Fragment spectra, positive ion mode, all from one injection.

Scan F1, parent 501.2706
++++ 50-100%:
451.7615; 451.2597; 410.7585; 410.2571; 201.1641 [C15H21+]; 159.1172 [C12H15+]; 145.1015 [C11H13+]; 131.0858 [C10H11+]
+++ 20-50%:
452.2632; 261.1853 [C17H25O2+]; 173.1330 [C13H17+]; 133.1013; 121.1014 [C9H13+]; 119.0857 [C9H11+]; 117.0701 [C9H9+]; 107.0857 [C8H11+]; 105.0701 [C8H9+]; 95.0857 [C7H11+]; 93.0700 [C7H9+]; 91.0544 [C7H7+]; 89.0599 [C4H9O2+]; 81.0702 [C6H9+]
ID: Best ion formula, uncertain: C25H41O10+. This scan alone may not settle the call. It comes off at 5.9 min.

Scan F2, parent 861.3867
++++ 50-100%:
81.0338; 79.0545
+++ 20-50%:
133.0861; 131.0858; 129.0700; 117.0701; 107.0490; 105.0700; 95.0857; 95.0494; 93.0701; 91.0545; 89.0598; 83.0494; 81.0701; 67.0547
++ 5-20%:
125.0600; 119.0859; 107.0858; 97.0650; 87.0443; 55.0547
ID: Low-mass fragments fit 131.0858 C10H11+, 129.0700 C10H9+, 125.0600 C7H9O2+, 119.0859 C9H11+, 117.0701 C9H9+, 107.0858 C8H11+, 105.0700 C8H9+, 97.0650 C6H9O+, 95.0857 C7H11+, 95.0494 C6H7O+, 93.0701 C7H9+, 91.0545 C7H7+, 89.0598 C4H9O2+, 87.0443 C4H7O2+, 83.0494 C5H7O+, 81.0701 C6H9+, 81.0338 C5H5O+, 79.0545 C6H7+, 67.0547 C5H7+, 55.0547 C4H7+. Often a marker: 91.0545 (benzyl or tropylium), 89.0598 (polyethylene glycol unit); isomers are possible. No confident formula. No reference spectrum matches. It comes off at 5.9 min.

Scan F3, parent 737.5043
++++ 50-100%:
737.5024 [C36H74NaO13+ precursor]; 89.0599 [C4H9O2+]; 83.0493 [C5H7O+]; 81.0701 [C6H9+]; 81.0338 [C5H5O+]; 79.0545 [C6H7+]
+++ 20-50%:
133.0861; 131.0857 [C10H11+]; 119.0857 [C9H11+]; 117.0702 [C9H9+]; 107.0857 [C8H11+]; 107.0491 [C7H7O+]; 105.0702 [C8H9+]; 97.0648 [C6H9O+]; 95.0856 [C7H11+]; 95.0494 [C6H7O+]; 93.0701 [C7H9+]; 91.0544 [C7H7+]; 87.0442 [C4H7O2+]; 71.0495 [C4H7O+]; 67.0547 [C5H7+]; 55.0548 [C4H7+]
ID: [M+Na]+ of C36H74O13; a weak lead is PPG (12), CC(O)COC(C)COC(C)COC(C)COC(C)COC(C)COC(C)COC(C)COC(C)COC(C)COC(C)COC(C)CO or something close to it. This ion alone may not settle the call. It comes off at 5.9 min.

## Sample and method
MS platform: Q Exactive
Run type: blank
Method: C18 RP-UHPLC Q Exactive positive
Dataset: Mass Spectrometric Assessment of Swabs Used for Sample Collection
Tags: Swab, metabolomics, GNPS, feces
Repository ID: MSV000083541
